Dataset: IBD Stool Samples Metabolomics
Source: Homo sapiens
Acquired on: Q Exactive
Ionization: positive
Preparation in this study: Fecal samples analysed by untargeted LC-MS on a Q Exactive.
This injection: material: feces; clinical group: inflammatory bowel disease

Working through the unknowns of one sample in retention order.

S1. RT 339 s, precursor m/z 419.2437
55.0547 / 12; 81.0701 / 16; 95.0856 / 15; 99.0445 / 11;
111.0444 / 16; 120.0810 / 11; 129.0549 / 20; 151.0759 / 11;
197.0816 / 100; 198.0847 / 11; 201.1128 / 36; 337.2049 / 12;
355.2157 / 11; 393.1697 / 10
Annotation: By mass alone: 151.0759 C9H11O2+, 129.0549 C6H9O3+, 120.0810 C8H10N+, 111.0444 C6H7O2+, 99.0445 C5H7O2+, 95.0856 C7H11+, 81.0701 C6H9+, 55.0547 C4H7+. No confident formula. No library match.

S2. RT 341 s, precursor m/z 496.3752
60.0812 / 7 (C3H10N+); 81.0701 / 4; 86.0966 / 12 (C5H12N+); 90.9767 / 9;
91.8889 / 4; 95.0854 / 3; 104.1071 / 100 (C5H14NO+); 105.0700 / 7 (C8H9+);
105.1105 / 4; 125.0003 / 5 (C2H6O4P+); 184.0738 / 48 (C5H15NO4P+); 496.3764 / 5 (C25H55NO6P+ precursor)
Annotation: Probably LPC O-17:0, C25H54NO6P, as [M+H]+.

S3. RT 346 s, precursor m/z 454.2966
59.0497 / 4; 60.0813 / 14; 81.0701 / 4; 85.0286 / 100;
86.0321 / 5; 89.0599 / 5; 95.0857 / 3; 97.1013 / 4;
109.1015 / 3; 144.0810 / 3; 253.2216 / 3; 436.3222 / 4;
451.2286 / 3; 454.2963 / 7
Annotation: By mass alone: 89.0599 C4H9O2+, 85.0286 C4H5O2+, 60.0813 C3H10N+. Possible markers: 85.0286 (the acylcarnitine marker). Candidate ion formulas, none certain: C28H40NO4+ (66% of fragment height). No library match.

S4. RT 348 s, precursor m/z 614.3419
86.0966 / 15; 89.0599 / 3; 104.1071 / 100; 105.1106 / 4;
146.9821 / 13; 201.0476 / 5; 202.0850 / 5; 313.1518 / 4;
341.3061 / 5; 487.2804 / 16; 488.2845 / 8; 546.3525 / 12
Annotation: By mass alone: 104.1071 C5H14NO+, 86.0966 C5H12N+. Possible markers: 104.1071 (choline). No confident formula. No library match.

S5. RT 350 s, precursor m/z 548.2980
57.0704 / 13 (C4H9+); 86.0966 / 19 (C5H12N+); 104.1072 / 100 (C5H14NO+); 105.1106 / 23;
120.9665 / 32; 146.9821 / 18 (C2H5NaO4P+); 195.0037 / 21 (C3H9NaO6P+); 207.9986 / 46 (C3H8NNaO6P+);
341.3053 / 45 (C21H41O3+); 342.3093 / 15; 443.2539 / 17 (C21H41NaO6P+ (loss of C3H7NO3)); 461.2647 / 40 (C21H43NaO7P+ (loss of C3H5NO2));
488.2841 / 16; 548.2969 / 15 (C24H48NNaO9P+ precursor)
Annotation: A weak lead: LPS 18:0, C24H48NO9P, [M+Na]+.

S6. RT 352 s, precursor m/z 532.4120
69.0702 / 6 (C5H9+); 136.0761 / 19 (C8H10NO+); 151.1127 / 7 (C10H15O+); 159.0919 / 29 (C10H11N2+);
188.0712 / 100 (C11H10NO2+); 189.0746 / 12; 198.9803 / 6; 205.0979 / 48 (C11H13N2O2+);
242.9020 / 6; 302.0116 / 6; 326.9676 / 7; 423.3381 / 10 (C28H43N2O+ (loss of C3H11NO3));
458.9179 / 7; 469.3434 / 11 (C29H45N2O3+ (loss of C2H9NO))
Annotation: Ion formula probably C31H54N3O4+. Likely class: Carboxylic acids and derivatives.
Chance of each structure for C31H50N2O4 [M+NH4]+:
0.17 CCCCCCCCCCCCCCCCCC(O)CC(=O)NC(Cc1c[nH]c2ccccc12)C(=O)O (in silico)
0.83 other

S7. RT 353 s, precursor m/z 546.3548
86.0966 / 16 (C5H12N+); 104.1071 / 100 (C5H14NO+); 105.1105 / 6; 146.9821 / 15 (C2H5NaO4P+);
341.3054 / 6 (C21H41O3+); 487.2800 / 20 (C23H45NaO7P+ (loss of C3H9N)); 488.2831 / 5; 546.3543 / 5 (C26H54NNaO7P+ precursor)
Annotation: Ion C26H54NNaO7P+, likely [M+Na]+ of C26H54NO7P; structure open.

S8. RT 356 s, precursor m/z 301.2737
57.0704 / 39 (C4H9+); 69.0702 / 36 (C5H9+); 71.0859 / 29 (C5H11+); 83.0857 / 26 (C6H11+);
85.1013 / 20 (C6H13+); 95.0857 / 24 (C7H11+); 97.1013 / 31 (C7H13+); 109.1014 / 20 (C8H13+ (loss of C10H24O3));
121.1016 / 26 (C9H13+ (loss of C9H24O3)); 135.1173 / 24 (C10H15+ (loss of C8H22O3)); 149.1327 / 21 (C11H17+ (loss of C7H20O3)); 180.1023 / 100;
247.2426 / 25 (C18H31+ (loss of 3 H2O)); 265.2528 / 20 (C18H33O+ (loss of 2 H2O))
Annotation: Ion C18H37O3+, likely [M+H]+ of C18H36O3; structure open. Likely class: Fatty Acyls.
Chance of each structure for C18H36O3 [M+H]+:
0.13 18-hydroxyoctadecanoic acid, O=C(O)CCCCCCCCCCCCCCCCCO
0.07 10(S)-Hydroxyoctadecanoic acid, CCCCCCCCC(O)CCCCCCCCC(=O)O
0.80 other

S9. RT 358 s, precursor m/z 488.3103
74.0967 / 6 (C4H12N+); 80.9481 / 10; 120.9665 / 9; 145.9984 / 6 (C2H6NNaO3P+);
159.0920 / 13; 176.9927 / 51 (C3H7NaO5P+); 188.0712 / 29; 189.0745 / 8;
205.0974 / 19 (C7H19NaO3P+); 220.9730 / 6; 427.2575 / 8; 445.2694 / 100 (C21H43NaO6P+ (loss of C2H5N));
446.2724 / 14; 488.3103 / 14 (C23H48NNaO6P+ precursor)
Annotation: A weak lead: LPE O-18:1, C23H48NO6P, [M+Na]+.

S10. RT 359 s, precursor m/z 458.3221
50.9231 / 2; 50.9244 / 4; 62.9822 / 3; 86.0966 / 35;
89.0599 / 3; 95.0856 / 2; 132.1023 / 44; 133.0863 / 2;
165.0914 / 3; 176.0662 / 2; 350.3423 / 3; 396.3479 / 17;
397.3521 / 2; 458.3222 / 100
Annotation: By mass alone: 133.0863 C6H13O3+, 132.1023 C6H14NO2+, 89.0599 C4H9O2+, 86.0966 C5H12N+. Possible markers: 86.0966 (leucine or isoleucine immonium). No confident formula. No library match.

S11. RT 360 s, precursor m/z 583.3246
57.0704 / 14 (C4H9+); 67.0546 / 6 (C5H7+); 71.0859 / 16 (C5H11+); 81.0701 / 10 (C6H9+);
83.0857 / 7 (C6H11+); 85.1013 / 9 (C6H13+); 95.0856 / 14 (C7H11+); 97.1013 / 9 (C7H13+);
98.9843 / 24 (H4O4P+); 109.1014 / 9 (C8H13+); 123.1172 / 5 (C9H15+); 155.0107 / 100 (C3H8O5P+);
341.3054 / 48 (C21H41O3+); 342.3087 / 11
Annotation: Probably LPI 18:0, C27H53O12P, as [M+H-H2O]+.

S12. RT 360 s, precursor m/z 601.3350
57.0704 / 15 (C4H9+); 67.0546 / 3; 71.0859 / 13 (C5H11+); 81.0701 / 6 (C6H9+);
83.0857 / 4; 85.1014 / 7 (C6H13+); 95.0857 / 9 (C7H11+); 97.1014 / 6 (C7H13+);
98.9844 / 13 (H4O4P+); 109.1014 / 6 (C8H13+); 123.1172 / 3; 155.0107 / 31 (C3H8O5P+);
341.3054 / 100 (C21H41O3+); 342.3088 / 23
Annotation: Probably LPI 18:0, C27H53O12P, as [M+H]+.

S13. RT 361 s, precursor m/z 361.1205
121.0287 / 26 (C7H5O2+); 138.9950 / 50 (C7H4ClO+ from *C(=O)c1ccc(Cl)cc1); 139.9983 / 4; 140.9920 / 9;
233.0367 / 100 (C13H10ClO2+ from *Oc1ccc(C(=O)c2ccc(Cl)cc2)cc1); 234.0400 / 15; 235.0336 / 19; 361.1205 / 7 (C20H22ClO4+ precursor)
Annotation: Likely Fenofibrate, CC(C)OC(=O)C(C)(C)Oc1ccc(C(=O)c2ccc(Cl)cc2)cc1 (C20H21ClO4, [M+H]+).
Chance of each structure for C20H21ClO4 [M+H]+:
0.86 Fenofibrate, CC(C)OC(=O)C(C)(C)Oc1ccc(C(=O)c2ccc(Cl)cc2)cc1
0.06 propyl 2-[4-(4-chlorobenzoyl)phenoxy]-2-methylpropanoate, CCCOC(=O)C(C)(C)Oc1ccc(C(=O)c2ccc(Cl)cc2)cc1
0.08 other

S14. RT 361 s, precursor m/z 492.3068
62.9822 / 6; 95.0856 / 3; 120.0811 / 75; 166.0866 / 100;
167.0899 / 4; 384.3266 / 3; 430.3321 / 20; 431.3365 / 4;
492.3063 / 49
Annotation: By mass alone: 120.0811 C8H10N+. Possible markers: 120.0811 (phenylalanine immonium). Candidate ion formulas, none certain: C26H42N3O6+ (70% of fragment height). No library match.

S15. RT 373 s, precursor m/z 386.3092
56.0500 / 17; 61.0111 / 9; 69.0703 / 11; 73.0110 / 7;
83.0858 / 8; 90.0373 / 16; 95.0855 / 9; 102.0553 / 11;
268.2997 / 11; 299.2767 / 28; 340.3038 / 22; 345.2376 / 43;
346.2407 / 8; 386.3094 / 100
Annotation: Losses from the precursor: CH2O2 to 340.3038. By mass alone: 102.0553 C4H8NO2+, 95.0855 C7H11+, 83.0858 C6H11+, 69.0703 C5H9+, 56.0500 C3H6N+. No confident formula. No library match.

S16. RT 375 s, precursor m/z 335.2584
81.0701 / 13 (C6H9+); 89.0599 / 27; 90.9765 / 10; 91.8885 / 8;
95.0857 / 10 (C7H11+); 97.1015 / 9 (C7H13+); 123.0808 / 26 (C8H11O+); 151.0966 / 17;
151.1122 / 32 (C10H15O+ (loss of C11H20O2)); 179.1436 / 24 (C12H19O+ (loss of C9H16O2)); 200.8632 / 22; 279.1954 / 11 (C17H27O3+ (loss of C4H8));
303.2321 / 10 (C20H31O2+ (loss of CH4O)); 335.2581 / 100 (C21H35O3+ precursor)
Annotation: Ion formula probably C21H35O3+.

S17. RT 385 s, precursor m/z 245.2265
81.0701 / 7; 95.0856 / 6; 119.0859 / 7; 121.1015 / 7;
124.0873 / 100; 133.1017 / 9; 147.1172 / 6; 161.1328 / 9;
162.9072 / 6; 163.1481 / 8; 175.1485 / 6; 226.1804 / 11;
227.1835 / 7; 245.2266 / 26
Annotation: Composition C18H29+; not identified further. Much of the strong signal is not assigned to this ion.

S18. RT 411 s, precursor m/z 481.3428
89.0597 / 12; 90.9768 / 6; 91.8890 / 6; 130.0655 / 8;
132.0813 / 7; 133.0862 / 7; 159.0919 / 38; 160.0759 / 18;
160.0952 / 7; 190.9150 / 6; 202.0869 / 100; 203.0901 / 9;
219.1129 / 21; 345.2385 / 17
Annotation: By mass alone: 159.0919 C10H11N2+, 133.0862 C6H13O3+, 132.0813 C9H10N+, 130.0655 C9H8N+, 89.0597 C4H9O2+. Possible markers: 159.0919 (tryptophan immonium). Candidate ion formulas, none certain: C30H45N2O3+ (58% of fragment height). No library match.

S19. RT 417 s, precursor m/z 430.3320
90.9767 / 11; 119.0858 / 13 (C9H11+); 120.0811 / 100 (C8H10N+); 121.0844 / 10;
135.0808 / 6 (C9H11O+); 158.9643 / 6; 166.0866 / 83 (C9H12NO2+); 167.0899 / 8;
226.9519 / 6
Annotation: A weak lead: FA 18:1 amide of phenylalanine, C27H43NO3, [M+H]+.

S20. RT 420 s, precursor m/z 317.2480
81.0701 / 42 (C6H9+); 93.0701 / 30 (C7H9+); 95.0856 / 32 (C7H11+); 107.0857 / 25 (C8H11+);
109.1014 / 32 (C8H13+); 119.0859 / 27 (C9H11+ (loss of C12H22O2)); 121.1015 / 37 (C9H13+ (loss of C12H20O2)); 133.1017 / 26 (C10H13+ (loss of C11H20O2));
135.1173 / 31 (C10H15+ (loss of C11H18O2)); 147.1172 / 30 (C11H15+ (loss of C10H18O2)); 161.1327 / 32 (C12H17+ (loss of C9H16O2)); 175.1486 / 24 (C13H19+ (loss of C8H14O2));
285.2221 / 29 (C20H29O+ (loss of CH4O)); 317.2479 / 100 (C21H33O2+ precursor)
Annotation: A weak lead: FA 20:5 methyl ester, C21H32O2, [M+H]+.

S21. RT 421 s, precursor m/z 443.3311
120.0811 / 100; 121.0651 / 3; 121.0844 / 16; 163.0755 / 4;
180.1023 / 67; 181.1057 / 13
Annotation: By mass alone: 120.0811 C8H10N+. Possible markers: 120.0811 (phenylalanine immonium). No confident formula. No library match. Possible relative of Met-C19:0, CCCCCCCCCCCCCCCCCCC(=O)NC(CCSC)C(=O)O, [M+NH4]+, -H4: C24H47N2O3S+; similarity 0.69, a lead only.

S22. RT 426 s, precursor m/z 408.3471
69.0703 / 6 (C5H9+); 81.0187 / 27; 86.0966 / 100 (C5H12N+); 87.0999 / 8;
89.0599 / 9; 94.0265 / 12; 121.1014 / 7 (C9H13+); 133.0862 / 9;
146.1179 / 78 (C7H16NO2+); 147.1214 / 6; 195.1233 / 15; 221.1751 / 6;
250.1784 / 14; 348.3261 / 6 (C23H42NO+ (loss of C2H4O2))
Annotation: Ion C25H46NO3+, likely [M+H]+ of C25H45NO3; structure open. Likely class: Carboxylic acids and derivatives.

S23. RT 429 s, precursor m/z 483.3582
89.0598 / 4; 130.0658 / 5 (C9H8N+); 132.0812 / 6 (C9H10N+); 159.0919 / 57 (C10H11N2+);
160.0758 / 23 (C10H10NO+); 160.0953 / 5; 161.0791 / 4; 170.0603 / 4 (C11H8NO+);
187.0872 / 6 (C11H11N2O+); 202.0869 / 100 (C12H12NO2+); 203.0902 / 16; 219.1130 / 31 (C12H15N2O2+);
423.3375 / 6 (C28H43N2O+ (loss of C2H4O2))
Annotation: A weak lead: FA 18:1 amide of tryptophan methyl ester, C30H46N2O3, [M+H]+.

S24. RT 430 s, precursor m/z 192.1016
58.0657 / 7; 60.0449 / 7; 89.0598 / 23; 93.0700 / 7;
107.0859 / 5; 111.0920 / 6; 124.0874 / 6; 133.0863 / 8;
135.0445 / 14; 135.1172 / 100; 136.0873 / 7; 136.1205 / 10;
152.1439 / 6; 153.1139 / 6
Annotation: By mass alone: 136.0873 C7H10N3+, 124.0874 C6H10N3+, 111.0920 C6H11N2+, 107.0859 C8H11+, 93.0700 C7H9+, 60.0449 C2H6NO+, 58.0657 C3H8N+. No confident formula. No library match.

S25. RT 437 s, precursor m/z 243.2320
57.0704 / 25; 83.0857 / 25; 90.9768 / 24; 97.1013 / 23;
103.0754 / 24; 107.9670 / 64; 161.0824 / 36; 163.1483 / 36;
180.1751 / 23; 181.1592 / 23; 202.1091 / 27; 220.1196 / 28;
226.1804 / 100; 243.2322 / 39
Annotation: Ion formula probably C15H31O2+. Much of the strong signal is not assigned to this ion.

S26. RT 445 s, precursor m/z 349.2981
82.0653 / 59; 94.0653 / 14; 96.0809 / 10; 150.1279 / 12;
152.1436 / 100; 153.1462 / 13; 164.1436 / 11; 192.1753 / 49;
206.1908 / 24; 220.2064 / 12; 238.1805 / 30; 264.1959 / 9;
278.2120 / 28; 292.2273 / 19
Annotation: By mass alone: 164.1436 C11H18N+, 152.1436 C10H18N+, 150.1279 C10H16N+, 96.0809 C6H10N+, 94.0653 C6H8N+, 82.0653 C5H8N+. No confident formula. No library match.

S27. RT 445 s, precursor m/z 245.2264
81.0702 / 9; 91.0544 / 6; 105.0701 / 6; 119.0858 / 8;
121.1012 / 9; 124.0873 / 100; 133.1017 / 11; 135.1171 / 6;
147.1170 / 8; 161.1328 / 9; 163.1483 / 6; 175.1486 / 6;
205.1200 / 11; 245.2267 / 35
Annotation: Composition C18H29+; not identified further. Much of the strong signal is not assigned to this ion.

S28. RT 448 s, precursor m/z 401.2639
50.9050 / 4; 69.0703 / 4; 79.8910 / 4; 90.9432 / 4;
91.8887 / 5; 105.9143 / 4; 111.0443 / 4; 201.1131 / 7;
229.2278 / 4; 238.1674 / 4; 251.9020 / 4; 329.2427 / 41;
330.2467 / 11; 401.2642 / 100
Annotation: By mass alone: 111.0443 C6H7O2+, 69.0703 C5H9+. No confident formula. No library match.

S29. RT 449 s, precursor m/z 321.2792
67.0546 / 60 (C5H7+); 69.0703 / 17 (C5H9+); 81.0701 / 90 (C6H9+); 83.0857 / 14 (C6H11+);
93.0700 / 13 (C7H9+); 95.0856 / 100 (C7H11+); 109.1014 / 60 (C8H13+); 121.1014 / 18 (C9H13+);
123.1171 / 23 (C9H15+ (loss of C12H22O2)); 133.1016 / 13 (C10H13+ (loss of C11H24O2)); 135.1175 / 18 (C10H15+ (loss of C11H22O2)); 149.1328 / 13 (C11H17+ (loss of C10H20O2));
271.2423 / 12 (C20H31+ (loss of CH6O2)); 321.2794 / 18 (C21H37O2+ precursor)
Annotation: A weak lead: FA 20:2;O methyl ester, C21H38O3, [M+H-H2O]+.
